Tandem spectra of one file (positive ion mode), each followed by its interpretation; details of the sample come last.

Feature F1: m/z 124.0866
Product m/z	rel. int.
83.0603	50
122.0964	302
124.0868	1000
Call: Ion formula probably C6H10N3+. RT = 19.4 min

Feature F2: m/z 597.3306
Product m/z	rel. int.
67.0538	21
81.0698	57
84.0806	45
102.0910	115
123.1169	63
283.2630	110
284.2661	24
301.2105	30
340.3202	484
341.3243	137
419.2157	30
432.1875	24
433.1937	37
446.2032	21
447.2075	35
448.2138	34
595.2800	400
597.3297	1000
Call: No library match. No confident formula. Small ions: 123.1169 C9H15+, 84.0806 C5H10N+, 81.0698 C6H9+. RT = 19.4 min

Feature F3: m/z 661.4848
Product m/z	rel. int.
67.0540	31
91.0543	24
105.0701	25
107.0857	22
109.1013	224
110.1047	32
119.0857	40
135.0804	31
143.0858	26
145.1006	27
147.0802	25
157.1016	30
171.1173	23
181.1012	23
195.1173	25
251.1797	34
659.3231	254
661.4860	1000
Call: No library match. No confident formula. Small ions: 171.1173 C13H15+, 157.1016 C12H13+, 143.0858 C11H11+, 135.0804 C9H11O+, 119.0857 C9H11+, 109.1013 C8H13+, 107.0857 C8H11+, 105.0701 C8H9+, 91.0543 C7H7+, 67.0540 C5H7+. RT = 19.6 min

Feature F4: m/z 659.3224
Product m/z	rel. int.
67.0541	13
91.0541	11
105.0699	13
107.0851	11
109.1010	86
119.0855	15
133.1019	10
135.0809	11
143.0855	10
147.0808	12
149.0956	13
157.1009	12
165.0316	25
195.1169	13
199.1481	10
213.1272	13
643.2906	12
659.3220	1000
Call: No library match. No confident formula. Small ions: 157.1009 C12H13+, 143.0855 C11H11+, 135.0809 C9H11O+, 133.1019 C10H13+, 119.0855 C9H11+, 109.1010 C8H13+, 107.0851 C8H11+, 105.0699 C8H9+, 91.0541 C7H7+, 67.0541 C5H7+. RT = 19.6 min

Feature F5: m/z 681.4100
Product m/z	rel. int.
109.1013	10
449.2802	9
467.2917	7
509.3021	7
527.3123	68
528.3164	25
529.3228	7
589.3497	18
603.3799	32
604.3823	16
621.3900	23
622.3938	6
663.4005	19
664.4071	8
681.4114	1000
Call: Likely Fucoxanthin, CC(=O)OC1CC(C)(C)C(=C=CC(C)=CC=CC(C)=CC=CC=C(C)C=CC=C(C)C(=O)CC23OC2(C)CC(O)CC3(C)C)C(C)(O)C1 (C42H58O6, [M+Na]+). Likely class: Prenol lipids. RT = 19.8 min.
Peaks: 109.1013: C8H13+ | 467.2917: C31H40NaO2+ | 509.3021: C33H42NaO3+ | 527.3123: C33H44NaO4+ | 589.3497: C35H50NaO6+ (C7H8 lost) | 603.3799: C40H52NaO3+ (C2H6O3 lost) | 621.3900: C40H54NaO4+ (C2H4O2 lost) | 663.4005: C42H56NaO5+ (H2O lost) | 681.4114: C42H58NaO6+ precursor
Possible structures for C42H58O6 [M+Na]+ (probability): Fucoxanthin, CC(=O)OC1CC(C)(C)C(=C=CC(C)=CC=CC(C)=CC=CC=C(C)C=CC=C(C)C(=O)CC23OC2(C)CC(O)CC3(C)C)C(C)(O)C1: 81% | CC(=O)OC1CC(C)(C)C2(C=CC(C)=CC=CC(C)=CC=CC=C(C)C=CC=C(C)C(=O)CC34OC3(C)CC(O)CC4(C)C)OC2(C)C1: 3% | none of these: 16%

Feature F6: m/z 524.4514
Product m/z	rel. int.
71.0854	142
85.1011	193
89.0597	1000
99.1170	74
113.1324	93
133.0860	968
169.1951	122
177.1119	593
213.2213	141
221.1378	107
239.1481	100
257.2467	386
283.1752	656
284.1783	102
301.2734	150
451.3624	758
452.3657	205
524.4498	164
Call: Likely formula C28H58O7 ([M+NH4]+, ion C28H62NO7+). Likely class: Organooxygen compounds. RT = 19.9 min.
Peaks: 71.0854: C5H11+ | 85.1011: C6H13+ | 99.1170: C7H15+ | 113.1324: C8H17+ | 169.1951: C12H25+ | 213.2213: C14H29O+ | 283.1752: C12H27O7+ | 451.3624: C24H51O7+ (C4H11N lost) | 524.4498: C28H62NO7+ precursor
Possible structures for C28H58O7 [M+NH4]+ (probability): CCCCCCCCCCCCOCCOCCOCCOCCOCCOCCOC(C)(C)C (in silico): 12% | none of these: 88%

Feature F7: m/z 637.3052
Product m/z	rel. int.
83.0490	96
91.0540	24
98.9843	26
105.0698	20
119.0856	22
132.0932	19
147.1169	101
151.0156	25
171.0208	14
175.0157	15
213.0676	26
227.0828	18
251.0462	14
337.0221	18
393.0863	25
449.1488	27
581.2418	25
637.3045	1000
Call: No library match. No confident formula. Precursor loses C4H8 to 581.2418. Small ions: 147.1169 C11H15+, 119.0856 C9H11+, 105.0698 C8H9+, 91.0540 C7H7+, 83.0490 C5H7O+. RT = 19.9 min

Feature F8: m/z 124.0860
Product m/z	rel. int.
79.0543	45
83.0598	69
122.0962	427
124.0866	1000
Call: Likely formula C6H9N3 ([M+H]+, ion C6H10N3+). RT = 20.0 min

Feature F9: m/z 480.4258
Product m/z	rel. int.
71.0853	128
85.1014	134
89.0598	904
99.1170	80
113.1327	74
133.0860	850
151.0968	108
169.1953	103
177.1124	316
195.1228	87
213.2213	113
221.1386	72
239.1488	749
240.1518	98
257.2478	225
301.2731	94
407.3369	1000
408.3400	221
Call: Tentatively CCCCCCCCCCCCOCCOCCOCCOCCOCCOCCCC or a related isomer (C26H54O6, [M+NH4]+). Likely class: Organooxygen compounds. RT = 20.0 min.
Peaks: 71.0853: C5H11+ | 85.1014: C6H13+ | 99.1170: C7H15+ | 113.1327: C8H17+ | 151.0968: C6H15O4+ | 169.1953: C12H25+ | 195.1228: C8H19O5+ | 213.2213: C14H29O+ | 239.1488: C10H23O6+ | 257.2478: C16H33O2+ | 407.3369: C22H47O6+ (C4H11N lost)

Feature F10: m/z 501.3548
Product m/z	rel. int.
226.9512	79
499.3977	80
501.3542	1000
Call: Composition C26H54KO6+; not identified further. Another ion of the same compound would help confirm this. RT = 20.0 min

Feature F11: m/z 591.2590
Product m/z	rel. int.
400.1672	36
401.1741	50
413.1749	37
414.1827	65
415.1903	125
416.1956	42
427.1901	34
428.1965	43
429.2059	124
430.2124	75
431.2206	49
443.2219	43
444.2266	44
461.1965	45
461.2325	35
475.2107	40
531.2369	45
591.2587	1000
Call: Ion formula probably C35H35N4O5+. Likely class: Tetrapyrroles and derivatives. RT = 20.1 min.
Peaks: 400.1672: C24H22N3O3+ | 413.1749: C27H25O4+ | 414.1827: C25H24N3O3+ | 415.1903: C27H27O4+ | 427.1901: C28H27O4+ | 428.1965: C26H26N3O3+ | 429.2059: C28H29O4+ | 430.2124: C26H28N3O3+ | 443.2219: C29H31O4+ | 461.1965: C29H25N4O2+ | 475.2107: C27H29N3O5+• | 591.2587: C35H35N4O5+ precursor
Possible structures for C35H34N4O5 [M+H]+ (probability): C=CC1=C(C)c2cc3[nH]c(cc4nc(cc5[nH]c(cc1n2)c(C)c5C(=O)CC(=O)OC)C(CCC(=O)O)=C4C)c(C)c3C=C: 22% | C=Cc1c(C)c2cc3nc(c4c5nc(cc6[nH]c(cc1[nH]2)c(C)c6CC)C(C)=C5C(=O)OC(=O)C4)C1(CC1CC(=O)O)C3C: 3% | none of these: 75%

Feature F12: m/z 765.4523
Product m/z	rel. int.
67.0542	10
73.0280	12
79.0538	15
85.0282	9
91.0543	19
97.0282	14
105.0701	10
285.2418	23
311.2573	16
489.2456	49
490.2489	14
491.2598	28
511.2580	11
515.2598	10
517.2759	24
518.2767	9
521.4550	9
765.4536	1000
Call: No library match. No confident formula. Small ions: 105.0701 C8H9+, 91.0543 C7H7+, 85.0282 C4H5O2+, 79.0538 C6H7+, 73.0280 C3H5O2+, 67.0542 C5H7+. RT = 20.2 min

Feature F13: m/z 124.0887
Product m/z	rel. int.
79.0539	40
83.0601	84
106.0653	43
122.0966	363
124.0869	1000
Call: Likely formula C6H9N3 ([M+H]+, ion C6H10N3+). RT = 20.3 min

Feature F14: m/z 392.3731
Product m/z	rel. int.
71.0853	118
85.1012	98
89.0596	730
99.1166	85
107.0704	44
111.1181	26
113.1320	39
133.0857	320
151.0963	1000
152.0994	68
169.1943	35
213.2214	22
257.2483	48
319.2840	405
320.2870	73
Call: Tentatively 1-[2-[2-(2-hexoxyethoxy)ethoxy]ethoxy]decane, CCCCCCCCCCOCCOCCOCCOCCCCCC or a related isomer (C22H46O4, [M+NH4]+). Likely class: Organooxygen compounds. RT = 20.3 min.
Peaks: 71.0853: C5H11+ | 85.1012: C6H13+ | 99.1166: C7H15+ | 107.0704: C4H11O3+ | 151.0963: C6H15O4+ | 319.2840: C18H39O4+ (C4H11N lost)

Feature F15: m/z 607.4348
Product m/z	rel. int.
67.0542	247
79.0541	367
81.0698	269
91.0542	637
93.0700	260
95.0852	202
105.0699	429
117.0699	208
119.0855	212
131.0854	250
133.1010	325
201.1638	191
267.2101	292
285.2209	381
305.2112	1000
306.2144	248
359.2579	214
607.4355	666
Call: Ion formula probably C39H59O5+. RT = 20.4 min.
Peaks: 67.0542: C5H7+ | 79.0541: C6H7+ | 81.0698: C6H9+ | 91.0542: C7H7+ | 93.0700: C7H9+ | 95.0852: C7H11+ | 105.0699: C8H9+ | 117.0699: C9H9+ | 119.0855: C9H11+ | 131.0854: C10H11+ | 133.1010: C10H13+ | 201.1638: C15H21+ | 285.2209: C20H29O+ | 305.2112: C19H29O3+ | 359.2579: C23H35O3+ | 607.4355: C39H59O5+ precursor

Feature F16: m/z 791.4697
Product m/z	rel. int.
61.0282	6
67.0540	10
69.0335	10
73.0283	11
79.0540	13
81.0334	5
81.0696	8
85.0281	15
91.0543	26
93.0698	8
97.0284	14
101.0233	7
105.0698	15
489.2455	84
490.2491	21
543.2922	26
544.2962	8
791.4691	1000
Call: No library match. No confident formula. Small ions: 105.0698 C8H9+, 101.0233 C4H5O3+, 97.0284 C5H5O2+, 93.0698 C7H9+, 91.0543 C7H7+, 85.0281 C4H5O2+, 81.0696 C6H9+, 81.0334 C5H5O+, 79.0540 C6H7+, 73.0283 C3H5O2+, 69.0335 C4H5O+, 67.0540 C5H7+, 61.0282 C2H5O2+. RT = 20.5 min

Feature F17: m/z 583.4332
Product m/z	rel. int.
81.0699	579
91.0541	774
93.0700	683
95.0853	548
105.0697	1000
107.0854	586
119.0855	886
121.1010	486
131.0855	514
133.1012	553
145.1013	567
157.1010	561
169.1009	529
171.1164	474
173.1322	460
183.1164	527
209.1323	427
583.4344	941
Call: Ion formula probably C37H59O5+. RT = 20.7 min.
Peaks: 81.0699: C6H9+ | 91.0541: C7H7+ | 93.0700: C7H9+ | 95.0853: C7H11+ | 105.0697: C8H9+ | 107.0854: C8H11+ | 119.0855: C9H11+ | 121.1010: C9H13+ | 131.0855: C10H11+ | 133.1012: C10H13+ | 145.1013: C11H13+ | 157.1010: C12H13+ | 169.1009: C13H13+ | 171.1164: C13H15+ | 173.1322: C13H17+ | 183.1164: C14H15+ | 209.1323: C16H17+ | 583.4344: C37H59O5+ precursor

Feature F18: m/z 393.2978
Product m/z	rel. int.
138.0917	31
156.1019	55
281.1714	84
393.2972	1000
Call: Composition C22H42NaO4+; not identified further. A better scan would help confirm this. RT = 20.8 min

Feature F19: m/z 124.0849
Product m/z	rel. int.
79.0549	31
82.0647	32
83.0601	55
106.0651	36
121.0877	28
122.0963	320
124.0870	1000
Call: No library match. No confident formula. Small ions: 83.0601 C4H7N2+, 82.0647 C5H8N+. RT = 20.9 min

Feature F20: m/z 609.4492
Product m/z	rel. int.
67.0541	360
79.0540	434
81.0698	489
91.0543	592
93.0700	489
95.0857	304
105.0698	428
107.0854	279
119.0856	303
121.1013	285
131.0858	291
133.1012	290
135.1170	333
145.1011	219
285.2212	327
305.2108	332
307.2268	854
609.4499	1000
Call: Ion formula probably C39H61O5+. RT = 21.0 min.
Peaks: 67.0541: C5H7+ | 79.0540: C6H7+ | 81.0698: C6H9+ | 91.0543: C7H7+ | 93.0700: C7H9+ | 95.0857: C7H11+ | 105.0698: C8H9+ | 107.0854: C8H11+ | 119.0856: C9H11+ | 121.1013: C9H13+ | 131.0858: C10H11+ | 133.1012: C10H13+ | 135.1170: C10H15+ | 145.1011: C11H13+ | 285.2212: C20H29O+ | 305.2108: C19H29O3+ | 307.2268: C19H31O3+ | 609.4499: C39H61O5+ precursor

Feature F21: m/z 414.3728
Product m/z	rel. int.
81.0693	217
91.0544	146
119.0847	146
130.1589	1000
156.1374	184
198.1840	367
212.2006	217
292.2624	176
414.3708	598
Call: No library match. No confident formula. Small ions: 130.1589 C8H20N+, 91.0544 C7H7+. RT = 21.1 min

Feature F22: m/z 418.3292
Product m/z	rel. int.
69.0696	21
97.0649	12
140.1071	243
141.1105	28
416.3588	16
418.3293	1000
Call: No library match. No confident formula. Small ions: 140.1071 C8H14NO+, 97.0649 C6H9O+, 69.0696 C5H9+. RT = 21.3 min

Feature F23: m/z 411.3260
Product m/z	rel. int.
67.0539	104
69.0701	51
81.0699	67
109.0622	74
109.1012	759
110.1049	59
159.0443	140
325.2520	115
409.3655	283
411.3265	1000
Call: Ion formula probably C28H43O2+. The call may need more than this one scan. RT = 21.3 min.
Peaks: 67.0539: C5H7+ | 69.0701: C5H9+ | 81.0699: C6H9+ | 109.1012: C8H13+ | 159.0443: C10H7O2+ | 325.2520: C23H33O+ (C5H10O lost) | 411.3265: C28H43O2+ precursor
Possible structures (probability): CC(C)C(C)C=CC(C)C1CCC2C3=C(CCC21C)C1(C)CCC(O)CC1=CC3=O as [M+H]+: 21% | Ergosterol peroxide, CC(C)C(C)C=CC(C)C1CCC2C1(C)CCC1C23C=CC2(CC(O)CCC12C)OO3 as [M+H-H2O]+: 3% | none of these: 76%

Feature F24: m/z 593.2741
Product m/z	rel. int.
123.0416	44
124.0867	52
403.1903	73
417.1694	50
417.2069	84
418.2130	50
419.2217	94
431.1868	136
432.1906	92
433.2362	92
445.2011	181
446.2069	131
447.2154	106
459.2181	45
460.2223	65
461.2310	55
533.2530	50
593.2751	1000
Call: Likely formula C35H36N4O5 ([M+H]+, ion C35H37N4O5+). Likely class: Tetrapyrroles and derivatives. RT = 21.3 min.
Peaks: 124.0867: C6H10N3+ | 403.1903: C26H27O4+ | 417.1694: C26H25O5+ | 418.2130: C25H28N3O3+ | 419.2217: C27H31O4+ | 433.2362: C26H31N3O3+• | 445.2011: C28H29O5+ | 446.2069: C26H28N3O4+ | 447.2154: C26H29N3O4+• | 460.2223: C27H30N3O4+ | 461.2310: C27H31N3O4+• | 593.2751: C35H37N4O5+ precursor

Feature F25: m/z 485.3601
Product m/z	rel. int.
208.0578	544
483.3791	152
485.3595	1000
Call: Composition C26H54KO5+; not identified further. Another ion of the same compound would help confirm this. RT = 21.4 min

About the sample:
Sample origin: Pseudo-nitzschia multistriata
Instrument: Bruker Daltonics maXis series
Study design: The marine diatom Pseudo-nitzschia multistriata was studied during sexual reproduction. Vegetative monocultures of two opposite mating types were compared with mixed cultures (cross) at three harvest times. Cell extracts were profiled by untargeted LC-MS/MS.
Medium: artificial sea water
Material: cell pellet endo-metabolites
Data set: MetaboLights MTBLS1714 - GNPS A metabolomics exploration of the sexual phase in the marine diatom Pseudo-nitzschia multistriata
